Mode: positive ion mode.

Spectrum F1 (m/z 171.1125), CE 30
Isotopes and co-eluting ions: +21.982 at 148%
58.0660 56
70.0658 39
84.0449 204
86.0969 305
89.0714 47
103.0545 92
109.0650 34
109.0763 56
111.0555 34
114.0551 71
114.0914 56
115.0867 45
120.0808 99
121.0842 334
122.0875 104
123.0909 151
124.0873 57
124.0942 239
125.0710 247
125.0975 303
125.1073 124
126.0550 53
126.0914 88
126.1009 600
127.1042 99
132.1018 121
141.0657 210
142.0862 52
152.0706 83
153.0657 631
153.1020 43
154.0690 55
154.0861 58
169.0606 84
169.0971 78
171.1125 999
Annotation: C8H15N2O2+; most likely C8H14N2O2 as [M+H]+. No structure assigned. RT = 5.1 min

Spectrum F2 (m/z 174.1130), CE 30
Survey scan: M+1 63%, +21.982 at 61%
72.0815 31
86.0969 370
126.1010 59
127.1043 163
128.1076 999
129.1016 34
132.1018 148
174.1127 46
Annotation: Precursor loses C2H2O to 132.1018, CH2O2 to 128.1076. Low-mass fragments fit 132.1018 C6H14NO2+, 128.1076 C7H14NO+, 86.0969 C5H12N+. Often a marker: 86.0969 (leucine or isoleucine immonium); isomers are possible. No confident formula. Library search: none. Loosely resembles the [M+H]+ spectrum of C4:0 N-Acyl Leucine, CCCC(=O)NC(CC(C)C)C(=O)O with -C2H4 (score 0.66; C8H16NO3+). RT = 5.1 min

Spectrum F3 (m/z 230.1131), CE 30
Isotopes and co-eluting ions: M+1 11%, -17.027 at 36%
74.0243 107 C2H4NO2+
74.0607 217 C3H8NO+
84.0449 171 C4H6NO+
139.0865 48 C7H11N2O+
140.0705 332 C7H10NO2+
141.0657 53 C6H9N2O2+
141.0737 30
151.9833 159
158.0963 101
167.0813 179 C8H11N2O2+
168.0652 36
169.0606 465 C7H9N2O3+
170.0639 48
183.0914 73
184.1078 42 C8H14N3O2+
185.0919 176 C8H13N2O3+
188.0703 46
195.0762 418 C9H11N2O3+
196.0798 47
213.0867 999 C9H13N2O4+
214.0905 110
230.1133 81 C9H16N3O4+ precursor
Annotation: Tentative composition C9H16N3O4+. Estimated probability 0.85. RT = 5.2 min

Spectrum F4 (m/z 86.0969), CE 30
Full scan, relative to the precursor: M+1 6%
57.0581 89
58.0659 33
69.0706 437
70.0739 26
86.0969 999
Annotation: Precursor loses NH3 to 69.0706. Low-mass fragments fit 69.0706 C5H9+. No confident formula. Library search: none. RT = 5.2 min

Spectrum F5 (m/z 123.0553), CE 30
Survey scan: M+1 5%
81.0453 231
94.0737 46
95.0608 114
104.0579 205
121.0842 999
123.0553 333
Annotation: Tentative composition C6H7N2O+. Some main peaks are unassigned, so the spectrum may be mixed. RT = 5.2 min

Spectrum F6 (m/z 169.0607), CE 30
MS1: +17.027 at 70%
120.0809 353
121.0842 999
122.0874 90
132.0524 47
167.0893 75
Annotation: Composition C7H9N2O3+; not identified further. This ion alone may not settle the call. Some main peaks are unassigned, so the spectrum may be mixed. RT = 5.2 min

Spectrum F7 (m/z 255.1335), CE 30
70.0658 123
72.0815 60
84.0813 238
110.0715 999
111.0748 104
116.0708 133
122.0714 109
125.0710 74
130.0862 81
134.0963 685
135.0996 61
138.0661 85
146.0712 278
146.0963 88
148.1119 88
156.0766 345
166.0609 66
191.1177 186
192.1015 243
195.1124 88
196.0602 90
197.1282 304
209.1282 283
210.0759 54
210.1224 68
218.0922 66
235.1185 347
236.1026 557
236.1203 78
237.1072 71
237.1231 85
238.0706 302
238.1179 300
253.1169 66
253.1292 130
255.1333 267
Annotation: Tentative composition C12H19N2O4+. The call may need more than this one scan. RT = 5.2 min

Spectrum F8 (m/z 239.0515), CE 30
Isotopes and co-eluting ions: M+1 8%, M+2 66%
118.0322 999 C4H8NOS+
119.0355 92
120.0389 105
120.0478 139 C4H10NOS+
176.0197 105 C6H10NOS2+
192.0764 79
193.0462 51 C6H13N2OS2+
193.1333 37
195.0874 51
237.0977 136
239.0501 46 C7H15N2O3S2+ precursor
Annotation: C7H15N2O3S2+; most likely C7H14N2O3S2 as [M+H]+. No structure assigned. Estimated probability 0.72. RT = 5.2 min.
Candidates for C7H14N2O3S2 [M+H]+, with the chance of each: CC(=O)NCCSSCC(N)C(=O)O (in silico) (0.15); 2-amino-3-[(2-amino-3-oxobutyl)disulfanyl]propanoic acid, CC(=O)C(N)CSSCC(N)C(=O)O (0.04); something else (0.81)

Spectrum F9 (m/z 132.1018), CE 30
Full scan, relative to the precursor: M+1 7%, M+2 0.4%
86.0969 999 C5H12N+
87.1003 64
132.1019 39 C6H14NO2+ precursor
Annotation: C6H14NO2+; most likely C6H13NO2 as [M+H]+. No structure assigned. Estimated probability 0.77. RT = 5.2 min.
Candidates for C6H13NO2 [M+H]+, with the chance of each: Leucine, CC(C)CC(N)C(=O)O (0.37); Isoleucine, CCC(C)C(N)C(=O)O (0.05); something else (0.58)

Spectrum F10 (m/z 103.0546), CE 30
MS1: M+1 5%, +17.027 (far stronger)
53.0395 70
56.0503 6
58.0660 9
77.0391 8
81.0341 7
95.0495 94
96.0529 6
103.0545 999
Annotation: Composition C8H7+; not identified further. RT = 5.2 min

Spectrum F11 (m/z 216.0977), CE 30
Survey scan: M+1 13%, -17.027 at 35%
53.0395 98 C4H5+
57.0707 89 C4H9+
70.0658 148 C4H8N+
72.0815 73 C4H10N+
74.0607 140 C3H8NO+
84.0449 60 C4H6NO+
84.0813 42 C5H10N+
95.0495 137 C6H7O+
105.0450 75 C6H5N2+
116.0707 305 C5H10NO2+
125.0346 144 C5H5N2O2+
126.0033 51
126.0549 39
129.0658 52 C5H9N2O2+
139.0501 33
141.0003 649
141.0737 33
142.0038 92
142.9961 85
154.1224 39
155.0449 69 C6H7N2O3+
157.0606 107 C6H9N2O3+
158.0269 348
159.0304 48
160.0226 48
168.9443 35
169.0757 52
171.0762 57 C7H11N2O3+
172.0424 38
181.0605 429 C8H9N2O3+
197.0919 56
199.0711 999 C8H11N2O4+
199.1072 83
200.0745 100
214.0903 100
216.0970 32 C8H14N3O4+ precursor
Annotation: C8H14N3O4+; most likely C8H13N3O4 as [M+H]+. No structure assigned. Estimated probability 0.78. RT = 5.2 min

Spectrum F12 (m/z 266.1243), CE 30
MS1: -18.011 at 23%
70.0658 30
84.0812 41 C5H10N+
86.0969 67 C5H12N+
110.0715 334 C5H8N3+
120.0809 76 C8H10N+
130.0649 31
132.1018 72
134.0713 31
136.0617 459 C5H6N5+
136.0868 45 C7H10N3+
137.0457 181 C5H5N4O+
155.0811 49 C7H11N2O2+
164.0454 65 C7H6N3O2+
164.0564 93 C6H6N5O+
166.0609 74 C7H8N3O2+
176.0817 157 C9H10N3O+
180.0765 119 C8H10N3O2+
204.0767 83 C10H10N3O2+
220.1190 122 C10H14N5O+
221.1030 639 C10H13N4O2+
222.1063 69
222.1277 41
248.1136 146 C11H14N5O2+
249.0978 999 C11H13N4O3+
250.1015 120
266.1244 108 C11H16N5O3+ precursor
Annotation: C11H16N5O3+; most likely C11H15N5O3 as [M+H]+. No structure assigned. Class: Carboxylic acids and derivatives. Estimated probability 0.88. RT = 5.2 min.
Candidates, with the chance of each: NC(=O)CCC1NC(=O)C(Cc2cnc[nH]2)NC1=O as [M+H]+ (in silico) (0.19); glutaminylhistidine, NC(=O)CCC(N)C(=O)NC(Cc1cnc[nH]1)C(=O)O as [M+H-H2O]+ (0.04); something else (0.77)

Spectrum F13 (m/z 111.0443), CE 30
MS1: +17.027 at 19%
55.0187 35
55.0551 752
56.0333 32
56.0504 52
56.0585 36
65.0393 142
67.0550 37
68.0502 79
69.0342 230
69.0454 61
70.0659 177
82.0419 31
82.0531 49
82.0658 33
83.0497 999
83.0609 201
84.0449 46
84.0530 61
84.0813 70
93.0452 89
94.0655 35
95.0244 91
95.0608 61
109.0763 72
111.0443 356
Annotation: Precursor loses CO to 83.0497, C2H2O to 69.0342, CH2O2 to 65.0393. Low-mass fragments fit 95.0244 C4H3N2O+, 83.0497 C5H7O+, 69.0454 C3H5N2+, 69.0342 C4H5O+, 65.0393 C5H5+. No confident formula. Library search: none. RT = 5.2 min

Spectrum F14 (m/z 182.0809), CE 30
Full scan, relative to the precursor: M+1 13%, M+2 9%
119.0492 175 C8H7O+
136.0755 999 C8H10NO+
137.0788 103
140.0704 44 C7H10NO2+
156.0878 45
165.0544 85 C9H9O3+
182.0809 162 C9H12NO3+ precursor
Annotation: [M+H]+ of C9H11NO3; probably Tyrosine, NC(Cc1ccc(O)cc1)C(=O)O or a near isomer. Class: Carboxylic acids and derivatives. Estimated probability 0.70. RT = 5.3 min.
Candidates for C9H11NO3 [M+H]+, with the chance of each: Tyrosine, NC(Cc1ccc(O)cc1)C(=O)O (0.44); something else (0.56)

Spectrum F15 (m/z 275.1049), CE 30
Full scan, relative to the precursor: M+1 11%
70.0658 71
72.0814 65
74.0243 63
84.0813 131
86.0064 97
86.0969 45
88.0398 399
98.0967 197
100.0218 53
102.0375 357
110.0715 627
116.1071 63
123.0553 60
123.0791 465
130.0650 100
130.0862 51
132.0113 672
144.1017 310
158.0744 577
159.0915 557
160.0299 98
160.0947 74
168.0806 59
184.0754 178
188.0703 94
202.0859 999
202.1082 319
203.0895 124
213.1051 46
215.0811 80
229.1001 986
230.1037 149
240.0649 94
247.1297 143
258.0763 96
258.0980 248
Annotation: Precursor loses CH2O2 to 229.1001. Low-mass fragments fit 159.0915 C10H11N2+, 130.0862 C6H12NO2+, 130.0650 C9H8N+, 123.0553 C6H7N2O+, 116.1071 C6H14NO+, 110.0715 C5H8N3+, 98.0967 C6H12N+, 88.0398 C3H6NO2+, 84.0813 C5H10N+, 74.0243 C2H4NO2+, 72.0814 C4H10N+, 70.0658 C4H8N+. Often a marker: 159.0915 (tryptophan immonium), 110.0715 (histidine immonium); isomers are possible. No confident formula. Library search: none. RT = 5.3 min

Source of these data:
Organism: Mus musculus gut microbiota
Acquired on: Thermo Q Exactive Orbitrap
Time: 24 h
Method: HILIC positive mode
Dose: 4 g/L
Material: culture medium of fecal microbiota
Treatment: 13C-cellulose
Run details: chromatography: HILIC; SeQuant ZIC-HILIC (150 x 2.1mm, 5um)
Study: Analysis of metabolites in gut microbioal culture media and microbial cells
